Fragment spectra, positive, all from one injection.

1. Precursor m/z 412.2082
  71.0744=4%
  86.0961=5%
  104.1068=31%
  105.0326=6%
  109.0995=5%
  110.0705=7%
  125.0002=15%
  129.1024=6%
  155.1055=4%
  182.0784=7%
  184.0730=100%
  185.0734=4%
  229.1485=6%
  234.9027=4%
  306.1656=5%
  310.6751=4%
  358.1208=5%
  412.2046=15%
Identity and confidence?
Ion formula probably C17H35NO8P+. Likely class: Glycerophospholipids. Retention time: 168 s.
Peak formulas, by exact mass: 86.0961 C5H12N+ | 104.1068 C5H14NO+ | 105.0326 C7H5O+ | 125.0002 C2H6O4P+

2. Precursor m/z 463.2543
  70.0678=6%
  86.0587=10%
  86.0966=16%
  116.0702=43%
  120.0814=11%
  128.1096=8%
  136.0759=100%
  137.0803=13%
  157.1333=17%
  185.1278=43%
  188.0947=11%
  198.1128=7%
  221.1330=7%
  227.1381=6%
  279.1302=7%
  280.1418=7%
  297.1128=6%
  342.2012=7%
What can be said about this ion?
Ion formula probably C23H35N4O6+. Retention time: 154 s.
Peak formulas, by exact mass: 86.0966 C5H12N+ | 116.0702 C5H10NO2+ | 120.0814 C8H10N+ | 136.0759 C8H10NO+ | 157.1333 C8H17N2O+ | 185.1278 C9H17N2O2+ | 188.0947 C11H12N2O+• | 198.1128 C10H16NO3+ | 221.1330 C17H17+ | 227.1381 C11H19N2O3+ | 279.1302 C9H19N4O6+ | 342.2012 C16H28N3O5+

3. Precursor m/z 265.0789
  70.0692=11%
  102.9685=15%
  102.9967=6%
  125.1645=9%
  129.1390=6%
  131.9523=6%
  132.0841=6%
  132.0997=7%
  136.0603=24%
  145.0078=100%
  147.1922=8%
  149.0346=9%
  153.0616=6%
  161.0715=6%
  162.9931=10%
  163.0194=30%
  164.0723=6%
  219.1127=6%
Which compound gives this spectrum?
Ion formula C10H14N2NaO5+; adduct and structure open. Another ion of the same compound would help confirm this. Much of the strong signal is not assigned to this ion. Retention time: 39 s.

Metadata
MS platform: impact
Preparation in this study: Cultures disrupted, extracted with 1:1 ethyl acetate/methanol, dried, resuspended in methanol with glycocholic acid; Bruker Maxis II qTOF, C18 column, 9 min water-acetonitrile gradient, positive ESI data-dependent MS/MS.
Sample metadata: time: 72 h; medium: Soothill artificial sputum medium; run type: medium control; setting: static 24-well plate, 37 C
Title: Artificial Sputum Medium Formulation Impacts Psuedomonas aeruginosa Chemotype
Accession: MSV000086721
